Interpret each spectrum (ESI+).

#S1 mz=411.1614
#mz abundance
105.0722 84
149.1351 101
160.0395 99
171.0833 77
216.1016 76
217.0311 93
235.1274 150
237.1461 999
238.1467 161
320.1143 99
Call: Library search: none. Formula: undetermined. Losses from the precursor: C6H8O6 to 235.1274. RT = 368 s CE 15.

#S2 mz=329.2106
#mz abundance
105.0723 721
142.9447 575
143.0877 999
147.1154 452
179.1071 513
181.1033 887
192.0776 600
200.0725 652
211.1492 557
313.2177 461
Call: Tentative composition C21H29O3+. Some main peaks are unassigned, so the spectrum may be mixed. RT = 381 s CE 15.

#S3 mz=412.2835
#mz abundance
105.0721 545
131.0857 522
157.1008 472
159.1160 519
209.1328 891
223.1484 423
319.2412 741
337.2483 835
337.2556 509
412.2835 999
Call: Tentative composition C26H38NO3+. Estimated probability 0.82. RT = 384 s CE 15.
Peak assignments: 131.0857: C10H11+ | 157.1008: C12H13+ | 159.1160: C12H15+ | 209.1328: C16H17+ | 223.1484: C17H19+ (C9H19NO3 lost) | 319.2412: C24H31+ (C2H7NO3 lost) | 337.2556: C24H33O+ (C2H5NO2 lost) | 412.2835: C26H38NO3+ (precursor)

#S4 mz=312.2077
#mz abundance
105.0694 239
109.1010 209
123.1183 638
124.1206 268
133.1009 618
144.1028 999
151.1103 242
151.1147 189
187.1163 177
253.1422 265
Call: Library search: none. Formula: undetermined. Small ions: 123.1183 C9H15+. RT = 382 s CE 15.

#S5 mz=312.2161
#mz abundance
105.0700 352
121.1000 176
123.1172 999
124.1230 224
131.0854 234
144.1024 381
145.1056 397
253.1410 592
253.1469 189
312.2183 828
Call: Tentative composition C17H30NO4+. RT = 363 s CE 15.

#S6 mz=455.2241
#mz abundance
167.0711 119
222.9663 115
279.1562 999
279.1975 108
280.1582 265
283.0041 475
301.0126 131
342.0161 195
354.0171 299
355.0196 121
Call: Tentative composition C21H36NaO9+. A better scan would help confirm this. Some main peaks are unassigned, so the spectrum may be mixed. RT = 365 s CE 15.

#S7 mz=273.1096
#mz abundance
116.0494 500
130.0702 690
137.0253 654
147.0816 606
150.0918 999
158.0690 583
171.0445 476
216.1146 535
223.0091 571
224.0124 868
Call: Tentative composition C14H18NaO4+. Another ion of the same compound would help confirm this. Some main peaks are unassigned, so the spectrum may be mixed. RT = 365 s CE 15.

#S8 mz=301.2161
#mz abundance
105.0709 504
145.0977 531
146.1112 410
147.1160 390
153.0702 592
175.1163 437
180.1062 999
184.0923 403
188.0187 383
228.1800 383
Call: Tentative composition C20H29O2+. Some main peaks are unassigned, so the spectrum may be mixed. RT = 377 s CE 15.

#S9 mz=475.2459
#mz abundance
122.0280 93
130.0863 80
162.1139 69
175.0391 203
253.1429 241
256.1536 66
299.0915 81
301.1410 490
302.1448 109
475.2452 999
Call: Ion C22H39N2O7S+, likely [M+H]+ of C22H38N2O7S; structure open. A better scan would help confirm this. Estimated probability 0.76. RT = 372 s CE 15.
Possible structures for C22H38N2O7S [M+H]+ (probability): 0.12 CCCCCC=CC(CC(=O)OC(CC(=O)[O-])C[N+](C)(C)C)SCC(NC(C)=O)C(=O)O (in silico) | 0.88 not listed
Peak assignments: 122.0280: C3H8NO2S+ | 130.0863: C6H12NO2+ | 162.1139: C7H16NO3+ | 175.0391: C10H7O3+ | 253.1429: C14H21O4+ | 256.1536: C13H22NO4+ | 299.0915: C9H19N2O7S+ (C13H20 lost) | 475.2452: C22H39N2O7S+ (precursor)

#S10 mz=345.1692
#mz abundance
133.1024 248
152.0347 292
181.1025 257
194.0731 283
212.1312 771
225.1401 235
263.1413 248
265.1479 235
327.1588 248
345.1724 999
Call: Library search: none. Formula: undetermined. Losses from the precursor: H2O to 327.1588. Small ions: 133.1024 C10H13+. RT = 373 s CE 15.

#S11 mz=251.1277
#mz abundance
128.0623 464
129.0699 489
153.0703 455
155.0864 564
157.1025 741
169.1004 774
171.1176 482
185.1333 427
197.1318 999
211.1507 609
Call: Ion formula C14H19O4+; adduct and structure open. A better scan would help confirm this. Estimated probability 0.96. RT = 382 s CE 15.
Peak assignments: 129.0699: C10H9+ (C4H10O4 lost) | 153.0703: C12H9+ (C2H10O4 lost) | 155.0864: C12H11+ (C2H8O4 lost) | 157.1025: C12H13+ (C2H6O4 lost) | 169.1004: C13H13+ (CH6O4 lost) | 171.1176: C13H15+ (CH4O4 lost)

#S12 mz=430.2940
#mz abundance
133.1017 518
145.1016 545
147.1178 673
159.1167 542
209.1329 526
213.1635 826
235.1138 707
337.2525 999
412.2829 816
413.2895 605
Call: Ion C26H40NO4+, likely [M+H-2H2O]+ of C26H43NO6; structure open. Class: Steroids and steroid derivatives. Estimated probability 0.79. RT = 385 s CE 15.
Possible structures (probability): 0.14 glycocholic acid, CC(CCC(=O)NCC(=O)O)C1CCC2C3C(O)CC4CC(O)CCC4(C)C3CC(O)C12C as [M+H-2H2O]+ | 0.12 CC(CCC(=O)NCC(=O)O)C1CCC2C3CCC4CC(=O)CCC4(C)C3CC(O)C12C as [M+H-H2O]+ (in silico) | 0.74 not listed
Peak assignments: 133.1017: C10H13+ | 145.1016: C11H13+ | 147.1178: C11H15+ | 159.1167: C12H15+ | 209.1329: C16H17+ | 213.1635: C16H21+ | 235.1138: C17H15O+ (C9H25NO3 lost) | 337.2525: C24H33O+ (C2H7NO3 lost) | 412.2829: C26H38NO3+ (H2O lost)

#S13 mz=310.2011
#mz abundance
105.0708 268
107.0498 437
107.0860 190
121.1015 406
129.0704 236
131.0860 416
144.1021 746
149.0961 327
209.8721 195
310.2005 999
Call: Tentative composition C17H28NO4+. Estimated probability 0.81. RT = 375 s CE 15.
Peak assignments: 105.0708: C8H9+ | 107.0498: C7H7O+ | 107.0860: C8H11+ | 121.1015: C9H13+ (C8H15NO4 lost) | 129.0704: C10H9+ (C7H19NO4 lost) | 131.0860: C10H11+ (C7H17NO4 lost) | 144.1021: C7H14NO2+ (C10H14O2 lost) | 149.0961: C10H13O+ (C7H15NO3 lost) | 310.2005: C17H28NO4+ (precursor)

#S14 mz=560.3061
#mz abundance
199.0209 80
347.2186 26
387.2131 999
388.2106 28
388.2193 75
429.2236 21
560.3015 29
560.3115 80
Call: Tentative composition C27H46NO11+. Another ion of the same compound would help confirm this. Estimated probability 0.76. RT = 368 s CE 15.

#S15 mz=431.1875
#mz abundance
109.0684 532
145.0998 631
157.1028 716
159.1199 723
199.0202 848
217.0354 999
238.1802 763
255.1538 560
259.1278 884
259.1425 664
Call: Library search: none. Formula: undetermined. Losses from the precursor: C6H8O6 to 255.1538. RT = 362 s CE 15.

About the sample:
MS platform: Waters SYNAPT G2-S
